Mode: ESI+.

{"Title": "S1", "PrecursorCharge": "1+", "PrecursorMz": 647.4593, "peaks": [[57.0707, 168, "C4H9+"], [80.9484, 64], [115.0868, 99], [137.0685, 146], [147.1168, 159, "C11H15+"], [149.0184, 109], [189.1637, 93, "C14H21+"], [291.1139, 140], [347.1772, 346, "C20H28O3P+"], [385.2263, 86], [441.2915, 415], [442.2950, 86], [591.3949, 107], [647.4579, 999, "C42H64O3P+ precursor"]]}
Interpretation: Tentatively Irgafos 168, CC(C)(C)c1ccc(OP(Oc2ccc(C(C)(C)C)cc2C(C)(C)C)Oc2ccc(C(C)(C)C)cc2C(C)(C)C)c(C(C)(C)C)c1 or a related isomer (C42H63O3P, [M+H]+). Elutes at 12.0 min.
Candidates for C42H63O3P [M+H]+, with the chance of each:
- Irgafos 168, CC(C)(C)c1ccc(OP(Oc2ccc(C(C)(C)C)cc2C(C)(C)C)Oc2ccc(C(C)(C)C)cc2C(C)(C)C)c(C(C)(C)C)c1: 47%
- tris(2,6-ditert-butylphenyl) phosphite, CC(C)(C)c1cccc(C(C)(C)C)c1OP(Oc1c(C(C)(C)C)cccc1C(C)(C)C)Oc1c(C(C)(C)C)cccc1C(C)(C)C: 4%
- other: 49%

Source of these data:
Instrument: Q Exactive Plus
Run type: pooled QC
Data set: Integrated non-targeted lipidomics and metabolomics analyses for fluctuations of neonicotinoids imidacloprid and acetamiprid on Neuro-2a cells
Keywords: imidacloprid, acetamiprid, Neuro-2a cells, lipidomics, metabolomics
